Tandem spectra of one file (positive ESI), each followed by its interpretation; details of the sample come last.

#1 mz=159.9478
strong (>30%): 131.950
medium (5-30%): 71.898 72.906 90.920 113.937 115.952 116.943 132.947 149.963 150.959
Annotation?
Likely inorganic or metal-containing ion. Estimated probability 0.80. RT = 747 s

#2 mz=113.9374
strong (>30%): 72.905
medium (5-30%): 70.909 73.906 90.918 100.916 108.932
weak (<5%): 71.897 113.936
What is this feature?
Likely inorganic or metal-containing ion. Estimated probability 0.80. RT = 752 s

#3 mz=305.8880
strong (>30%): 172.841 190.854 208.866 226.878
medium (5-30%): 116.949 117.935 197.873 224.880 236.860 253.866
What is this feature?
Likely inorganic or metal-containing ion. Estimated probability 0.80. RT = 749 s

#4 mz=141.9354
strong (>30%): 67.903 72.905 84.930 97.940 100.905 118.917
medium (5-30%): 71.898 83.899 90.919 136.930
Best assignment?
Likely inorganic or metal-containing ion. Estimated probability 0.80. RT = 747 s

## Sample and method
Mass spectrometer: maXis
Study design: Extracts and solid-phase extraction (SPE) fractions of cyanobacteria (Rivulariaceae) were analysed by LC-MS/MS for molecular networking. The runs include crude extracts, SPE fractions, methanol blanks and QC samples; no treatment comparison is designed.
Method: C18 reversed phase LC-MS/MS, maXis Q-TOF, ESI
Run type: pooled QC
Study: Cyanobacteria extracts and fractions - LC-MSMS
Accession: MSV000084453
